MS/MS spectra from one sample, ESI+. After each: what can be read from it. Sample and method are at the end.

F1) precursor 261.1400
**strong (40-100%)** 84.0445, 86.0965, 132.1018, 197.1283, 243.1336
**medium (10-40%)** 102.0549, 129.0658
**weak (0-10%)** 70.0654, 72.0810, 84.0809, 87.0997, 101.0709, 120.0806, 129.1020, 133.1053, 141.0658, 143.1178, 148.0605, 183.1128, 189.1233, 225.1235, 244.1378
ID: By mass alone: 132.1018 C6H14NO2+, 120.0806 C8H10N+, 84.0445 C4H6NO+. Possible markers: 84.0445 (glutamate or glutamine fragment). RT 44 s.

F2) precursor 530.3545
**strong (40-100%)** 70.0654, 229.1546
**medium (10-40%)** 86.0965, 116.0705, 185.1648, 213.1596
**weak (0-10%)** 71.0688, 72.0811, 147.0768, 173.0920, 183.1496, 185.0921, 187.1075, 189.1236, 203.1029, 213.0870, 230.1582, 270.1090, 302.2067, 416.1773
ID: By mass alone: 173.0920 C7H13N2O3+, 116.0705 C5H10NO2+, 86.0965 C5H12N+, 72.0811 C4H10N+, 70.0654 C4H8N+. Possible markers: 86.0965 (leucine or isoleucine immonium), 70.0654 (proline immonium). RT 47 s.

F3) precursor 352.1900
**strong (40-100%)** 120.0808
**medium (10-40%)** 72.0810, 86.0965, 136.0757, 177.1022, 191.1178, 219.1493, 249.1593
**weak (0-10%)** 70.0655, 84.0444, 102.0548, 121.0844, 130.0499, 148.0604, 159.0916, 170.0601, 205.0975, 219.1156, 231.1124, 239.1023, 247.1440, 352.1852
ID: Tentative formulas, best first: C14H30N3O5S+ (score 0.15, explains 97%). By mass alone: 148.0604 C5H10NO4+, 136.0757 C8H10NO+, 120.0808 C8H10N+, 86.0965 C5H12N+, 72.0810 C4H10N+. Possible markers: 136.0757 (tyrosine immonium), 120.0808 (phenylalanine immonium), 86.0965 (leucine or isoleucine immonium). RT 49 s.

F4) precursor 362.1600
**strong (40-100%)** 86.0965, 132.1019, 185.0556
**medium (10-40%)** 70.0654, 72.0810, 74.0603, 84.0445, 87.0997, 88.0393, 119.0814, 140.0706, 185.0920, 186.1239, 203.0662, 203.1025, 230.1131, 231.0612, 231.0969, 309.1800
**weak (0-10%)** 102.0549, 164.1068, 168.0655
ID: Tentative composition C19H24NO6+. Likely class: Carboxylic acids and derivatives. RT 50 s.
Peak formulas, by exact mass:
168.0655 C8H10NO3+
164.1068 C10H14NO+
140.0706 C7H10NO2+
132.1019 C6H14NO2+
102.0549 C4H8NO2+
88.0393 C3H6NO2+
86.0965 C5H12N+
84.0445 C4H6NO+
74.0603 C3H8NO+
72.0810 C4H10N+
70.0654 C4H8N+

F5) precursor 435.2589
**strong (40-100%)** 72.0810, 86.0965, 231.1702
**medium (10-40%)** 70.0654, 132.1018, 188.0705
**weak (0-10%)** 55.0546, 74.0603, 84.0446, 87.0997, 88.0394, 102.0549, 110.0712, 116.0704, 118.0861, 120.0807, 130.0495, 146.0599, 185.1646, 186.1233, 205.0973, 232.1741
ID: Tentative composition C22H35N4O5+. This spectrum alone may not be enough to confirm it. RT 50 s.
Peak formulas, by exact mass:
231.1702 C11H23N2O3+
205.0973 C11H13N2O2+
188.0705 C11H10NO2+
186.1233 C8H16N3O2+
185.1646 C10H21N2O+
146.0599 C9H8NO+
132.1018 C6H14NO2+
102.0549 C4H8NO2+
88.0394 C3H6NO2+
86.0965 C5H12N+
74.0603 C3H8NO+
72.0810 C4H10N+
70.0654 C4H8N+

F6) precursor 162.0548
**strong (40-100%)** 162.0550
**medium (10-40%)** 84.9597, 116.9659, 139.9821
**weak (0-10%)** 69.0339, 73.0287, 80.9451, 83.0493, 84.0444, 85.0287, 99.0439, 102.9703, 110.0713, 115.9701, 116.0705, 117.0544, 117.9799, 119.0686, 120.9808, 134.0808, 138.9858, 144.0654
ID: Likely magnesium adduct ion: MgC3H12N3OS+. RT 51 s.

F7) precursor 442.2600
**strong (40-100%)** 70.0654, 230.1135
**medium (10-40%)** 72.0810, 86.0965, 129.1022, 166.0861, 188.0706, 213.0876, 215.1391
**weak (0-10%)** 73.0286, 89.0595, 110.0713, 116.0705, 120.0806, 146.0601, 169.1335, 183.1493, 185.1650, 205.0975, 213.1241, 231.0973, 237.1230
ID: By mass alone: 169.1335 C9H17N2O+, 129.1022 C6H13N2O+, 120.0806 C8H10N+, 116.0705 C5H10NO2+, 110.0713 C5H8N3+, 89.0595 C4H9O2+, 86.0965 C5H12N+, 73.0286 C3H5O2+, 72.0810 C4H10N+, 70.0654 C4H8N+. Possible markers: 86.0965 (leucine or isoleucine immonium), 70.0654 (proline immonium). RT 51 s.

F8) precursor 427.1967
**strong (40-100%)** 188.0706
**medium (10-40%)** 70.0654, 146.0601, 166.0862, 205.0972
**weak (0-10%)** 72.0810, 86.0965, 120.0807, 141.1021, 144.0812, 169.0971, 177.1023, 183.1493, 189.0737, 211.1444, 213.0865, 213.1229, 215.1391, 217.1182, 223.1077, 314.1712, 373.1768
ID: Tentative formulas, best first: C22H27N4O5+ (score 0.60, explains 100%). If right, neutral C22H26N4O5, [M+H]+. Under C22H27N4O5+: peaks explained: 373.1768 C20H25N2O5+, 223.1077 C11H15N2O3+, 217.1182 C9H17N2O4+, 215.1391 C10H19N2O3+, 213.1229 C10H17N2O3+, 211.1444 C11H19N2O2+, 205.0972 C11H13N2O2+, 188.0706 C11H10NO2+, 177.1023 C10H13N2O+, 166.0862 C9H12NO2+, 146.0601 C9H8NO+, 120.0807 C8H10N+, 86.0965 C5H12N+, 70.0654 C4H8N+. RT 53 s.

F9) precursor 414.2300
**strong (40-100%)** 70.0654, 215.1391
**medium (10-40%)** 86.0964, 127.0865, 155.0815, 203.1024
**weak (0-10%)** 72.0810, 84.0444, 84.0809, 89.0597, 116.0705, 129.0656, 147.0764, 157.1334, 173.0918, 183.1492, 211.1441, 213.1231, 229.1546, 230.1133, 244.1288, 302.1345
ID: By mass alone: 173.0918 C7H13N2O3+, 157.1334 C8H17N2O+, 155.0815 C7H11N2O2+, 147.0764 C5H11N2O3+, 129.0656 C5H9N2O2+, 127.0865 C6H11N2O+, 116.0705 C5H10NO2+, 89.0597 C4H9O2+, 86.0964 C5H12N+, 72.0810 C4H10N+, 70.0654 C4H8N+. Possible markers: 86.0964 (leucine or isoleucine immonium), 70.0654 (proline immonium). RT 53 s.

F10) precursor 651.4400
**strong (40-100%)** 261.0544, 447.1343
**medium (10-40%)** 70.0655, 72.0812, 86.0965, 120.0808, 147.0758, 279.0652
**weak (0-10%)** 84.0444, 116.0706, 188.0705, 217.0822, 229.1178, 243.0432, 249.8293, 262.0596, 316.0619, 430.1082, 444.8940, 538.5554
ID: By mass alone: 147.0758 C5H11N2O3+, 120.0808 C8H10N+, 116.0706 C5H10NO2+, 86.0965 C5H12N+, 72.0812 C4H10N+, 70.0655 C4H8N+. Possible markers: 120.0808 (phenylalanine immonium), 86.0965 (leucine or isoleucine immonium), 70.0655 (proline immonium). RT 53 s.

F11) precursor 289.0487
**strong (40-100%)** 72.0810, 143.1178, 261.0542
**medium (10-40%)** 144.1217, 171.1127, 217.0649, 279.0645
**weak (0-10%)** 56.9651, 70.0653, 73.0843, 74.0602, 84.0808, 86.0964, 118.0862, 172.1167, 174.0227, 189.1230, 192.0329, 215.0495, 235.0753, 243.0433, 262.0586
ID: Mass differences fit CO to 261.0542. By mass alone: 86.0964 C5H12N+, 72.0810 C4H10N+, 70.0653 C4H8N+. RT 55 s.

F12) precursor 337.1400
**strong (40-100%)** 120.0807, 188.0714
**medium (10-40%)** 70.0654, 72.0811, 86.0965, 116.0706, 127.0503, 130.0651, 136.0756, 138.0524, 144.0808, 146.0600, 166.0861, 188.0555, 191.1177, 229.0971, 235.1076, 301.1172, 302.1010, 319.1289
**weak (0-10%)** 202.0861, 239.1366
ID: C16H21N2O6+; most likely C16H20N2O6 as [M+H]+. No structure assigned. This scan alone may not settle the call. RT 57 s.
Peak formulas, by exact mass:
319.1289 C16H19N2O5+
302.1010 C16H16NO5+
301.1172 C16H17N2O4+
235.1076 C12H15N2O3+
229.0971 C13H13N2O2+
202.0861 C12H12NO2+
191.1177 C11H15N2O+
188.0714 C11H10NO2+
188.0555 C7H10NO5+
166.0861 C9H12NO2+
146.0600 C9H8NO+
144.0808 C10H10N+
136.0756 C8H10NO+
130.0651 C9H8N+
127.0503 C5H7N2O2+
120.0807 C8H10N+
116.0706 C5H10NO2+
86.0965 C5H12N+
72.0811 C4H10N+
70.0654 C4H8N+

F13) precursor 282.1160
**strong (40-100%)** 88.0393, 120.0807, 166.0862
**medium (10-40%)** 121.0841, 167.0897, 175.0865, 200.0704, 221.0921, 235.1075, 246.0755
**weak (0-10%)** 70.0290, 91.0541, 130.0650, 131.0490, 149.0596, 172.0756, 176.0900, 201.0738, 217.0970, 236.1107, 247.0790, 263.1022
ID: Tentative formulas, best first: C14H20NO3S+ (score 0.13, explains 60%). By mass alone: 130.0650 C9H8N+, 120.0807 C8H10N+, 91.0541 C7H7+, 88.0393 C3H6NO2+. Possible markers: 120.0807 (phenylalanine immonium). RT 58 s.

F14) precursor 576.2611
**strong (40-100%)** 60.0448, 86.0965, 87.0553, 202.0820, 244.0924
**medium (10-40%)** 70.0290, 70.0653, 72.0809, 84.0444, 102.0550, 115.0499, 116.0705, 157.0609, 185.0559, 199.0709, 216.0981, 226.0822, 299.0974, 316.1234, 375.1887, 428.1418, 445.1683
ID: Tentative composition C22H38N7O11+. RT 61 s.
Candidates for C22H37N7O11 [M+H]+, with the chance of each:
CCC(C)C(NC(=O)C(CCC(=O)O)NC(=O)C(CC(N)=O)NC(=O)C(CC(N)=O)NC(=O)C(N)CO)C(=O)O (in silico), p=0.06
CC(NC(=O)C(NC(=O)C(CC(N)=O)NC(=O)C(CO)NC(=O)C(N)CO)C(C)O)C(=O)N1CCCC1C(=O)O, p=0.05
something else, p=0.89
Peak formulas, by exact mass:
445.1683 C16H25N6O9+
428.1418 C16H22N5O9+
316.1234 C10H22NO10+
244.0924 C9H14N3O5+
226.0822 C9H12N3O4+
216.0981 C8H14N3O4+
202.0820 C7H12N3O4+
199.0709 C8H11N2O4+
185.0559 C7H9N2O4+
157.0609 C6H9N2O3+
116.0705 C5H10NO2+
115.0499 C4H7N2O2+
102.0550 C4H8NO2+
87.0553 C3H7N2O+
86.0965 C5H12N+
84.0444 C4H6NO+
72.0809 C4H10N+
70.0653 C4H8N+
70.0290 C3H4NO+
60.0448 C2H6NO+

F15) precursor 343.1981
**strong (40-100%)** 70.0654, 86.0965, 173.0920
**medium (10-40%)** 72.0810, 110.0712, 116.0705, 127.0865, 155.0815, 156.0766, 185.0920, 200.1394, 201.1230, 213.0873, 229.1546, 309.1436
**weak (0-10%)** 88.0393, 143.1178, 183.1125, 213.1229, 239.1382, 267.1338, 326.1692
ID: C15H27N4O5+; most likely C15H26N4O5 as [M+H]+. No structure assigned. This scan alone may not settle the call. RT 63 s.
Candidates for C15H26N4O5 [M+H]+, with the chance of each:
Asn-Ile-Pro, CCC(C)C(NC(=O)C(N)CC(N)=O)C(=O)N1CCCC1C(=O)O, p=0.24
something else, p=0.76
Peak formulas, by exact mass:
267.1338 C13H19N2O4+
239.1382 C12H19N2O3+
229.1546 C11H21N2O3+
213.1229 C10H17N2O3+
213.0873 C9H13N2O4+
201.1230 C9H17N2O3+
200.1394 C9H18N3O2+
185.0920 C8H13N2O3+
183.1125 C9H15N2O2+
173.0920 C7H13N2O3+
156.0766 C6H10N3O2+
155.0815 C7H11N2O2+
143.1178 C7H15N2O+
127.0865 C6H11N2O+
116.0705 C5H10NO2+
110.0712 C5H8N3+
88.0393 C3H6NO2+
86.0965 C5H12N+
72.0810 C4H10N+
70.0654 C4H8N+

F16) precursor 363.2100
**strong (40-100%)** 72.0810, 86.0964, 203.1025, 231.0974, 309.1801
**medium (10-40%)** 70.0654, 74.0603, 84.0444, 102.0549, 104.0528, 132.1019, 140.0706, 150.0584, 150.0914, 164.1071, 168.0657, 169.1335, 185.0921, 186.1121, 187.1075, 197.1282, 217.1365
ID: C16H31N2O7+; most likely C16H30N2O7 as [M+H]+. No structure assigned. RT 63 s.
Peak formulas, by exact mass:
309.1801 C16H25N2O4+
231.0974 C9H15N2O5+
203.1025 C8H15N2O4+
197.1282 C10H17N2O2+
187.1075 C8H15N2O3+
186.1121 C9H16NO3+
185.0921 C8H13N2O3+
169.1335 C9H17N2O+
168.0657 C8H10NO3+
164.1071 C10H14NO+
150.0914 C9H12NO+
140.0706 C7H10NO2+
132.1019 C6H14NO2+
102.0549 C4H8NO2+
86.0964 C5H12N+
84.0444 C4H6NO+
74.0603 C3H8NO+
72.0810 C4H10N+
70.0654 C4H8N+

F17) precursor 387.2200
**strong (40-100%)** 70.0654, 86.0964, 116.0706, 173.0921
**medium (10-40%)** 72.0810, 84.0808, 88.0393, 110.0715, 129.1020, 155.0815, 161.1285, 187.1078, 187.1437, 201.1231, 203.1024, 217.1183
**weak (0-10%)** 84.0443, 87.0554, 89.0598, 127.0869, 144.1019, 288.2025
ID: By mass alone: 173.0921 C7H13N2O3+, 161.1285 C7H17N2O2+, 155.0815 C7H11N2O2+, 144.1019 C7H14NO2+, 129.1020 C6H13N2O+, 127.0869 C6H11N2O+, 116.0706 C5H10NO2+, 110.0715 C5H8N3+, 89.0598 C4H9O2+, 88.0393 C3H6NO2+, 87.0554 C3H7N2O+, 86.0964 C5H12N+, 84.0808 C5H10N+, 84.0443 C4H6NO+, 72.0810 C4H10N+, 70.0654 C4H8N+. Possible markers: 86.0964 (leucine or isoleucine immonium), 70.0654 (proline immonium). RT 64 s.

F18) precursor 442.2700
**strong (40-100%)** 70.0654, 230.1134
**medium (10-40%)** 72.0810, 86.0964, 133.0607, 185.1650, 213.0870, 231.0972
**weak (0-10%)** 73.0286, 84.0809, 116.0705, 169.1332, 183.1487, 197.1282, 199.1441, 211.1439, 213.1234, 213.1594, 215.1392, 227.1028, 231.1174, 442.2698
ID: Tentative composition C25H36N3O4+. This spectrum alone may not be enough to confirm it. RT 64 s.
Peak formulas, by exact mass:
442.2698 precursor
230.1134 C9H16N3O4+
215.1392 C10H19N2O3+
213.0870 C9H13N2O4+
185.1650 C10H21N2O+
133.0607 C4H9N2O3+
116.0705 C5H10NO2+
86.0964 C5H12N+
72.0810 C4H10N+
70.0654 C4H8N+

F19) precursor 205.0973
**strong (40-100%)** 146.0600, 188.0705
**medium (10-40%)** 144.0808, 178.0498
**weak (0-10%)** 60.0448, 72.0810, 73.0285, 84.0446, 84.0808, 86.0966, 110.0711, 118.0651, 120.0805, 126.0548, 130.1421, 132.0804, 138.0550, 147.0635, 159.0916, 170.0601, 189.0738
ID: [M+H]+ of C11H12N2O2, probably Tryptophan, NC(Cc1c[nH]c2ccccc12)C(=O)O. RT 66 s.
Candidates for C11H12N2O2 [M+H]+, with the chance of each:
Tryptophan, NC(Cc1c[nH]c2ccccc12)C(=O)O, p=0.87
something else, p=0.13
Peak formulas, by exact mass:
188.0705 C11H10NO2+
170.0601 C11H8NO+
159.0916 C10H11N2+ tryptophan immonium
146.0600 C9H8NO+
144.0808 C10H10N+
132.0804 C9H10N+ (piece *Cc1c[nH]c2ccccc12)
118.0651 C8H8N+ (piece *c1c[nH]c2ccccc12)
60.0448 C2H6NO+

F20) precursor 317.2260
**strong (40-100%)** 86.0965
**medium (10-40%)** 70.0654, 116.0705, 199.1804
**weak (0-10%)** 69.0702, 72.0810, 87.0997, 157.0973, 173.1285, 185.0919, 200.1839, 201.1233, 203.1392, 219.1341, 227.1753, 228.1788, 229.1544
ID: C15H30N3O4+; most likely C15H29N3O4 as [M+H]+. No structure assigned. The selected precursor is its M+1 isotope peak. RT 70 s.

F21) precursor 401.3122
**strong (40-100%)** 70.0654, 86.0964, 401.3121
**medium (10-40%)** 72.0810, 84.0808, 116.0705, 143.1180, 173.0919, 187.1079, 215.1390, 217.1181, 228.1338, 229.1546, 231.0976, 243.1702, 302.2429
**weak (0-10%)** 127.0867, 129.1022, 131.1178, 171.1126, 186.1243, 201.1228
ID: Tentative formulas, best first: C20H41N4O4+ (score 0.29, explains 96%). By mass alone: 173.0919 C7H13N2O3+, 171.1126 C8H15N2O2+, 143.1180 C7H15N2O+, 131.1178 C6H15N2O+, 129.1022 C6H13N2O+, 127.0867 C6H11N2O+, 116.0705 C5H10NO2+, 86.0964 C5H12N+, 84.0808 C5H10N+, 72.0810 C4H10N+, 70.0654 C4H8N+. Possible markers: 86.0964 (leucine or isoleucine immonium), 84.0808 (lysine or pipecolate immonium), 70.0654 (proline immonium). RT 72 s.

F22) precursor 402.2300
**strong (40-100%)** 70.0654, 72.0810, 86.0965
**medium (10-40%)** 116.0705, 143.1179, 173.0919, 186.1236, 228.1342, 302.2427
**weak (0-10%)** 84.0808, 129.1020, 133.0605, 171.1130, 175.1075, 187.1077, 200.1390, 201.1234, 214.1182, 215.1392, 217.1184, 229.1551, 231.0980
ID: By mass alone: 173.0919 C7H13N2O3+, 171.1130 C8H15N2O2+, 143.1179 C7H15N2O+, 129.1020 C6H13N2O+, 116.0705 C5H10NO2+, 86.0965 C5H12N+, 84.0808 C5H10N+, 72.0810 C4H10N+, 70.0654 C4H8N+. Possible markers: 86.0965 (leucine or isoleucine immonium), 70.0654 (proline immonium). RT 73 s.

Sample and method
Source given for the study: environmental samples
Instrument: Q Exactive
Preparation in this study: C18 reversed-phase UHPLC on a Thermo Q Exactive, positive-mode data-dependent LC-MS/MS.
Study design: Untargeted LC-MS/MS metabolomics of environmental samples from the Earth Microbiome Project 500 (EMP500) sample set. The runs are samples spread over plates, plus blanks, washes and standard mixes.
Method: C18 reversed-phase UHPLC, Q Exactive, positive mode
Dataset: EMP 500 Metabolomics
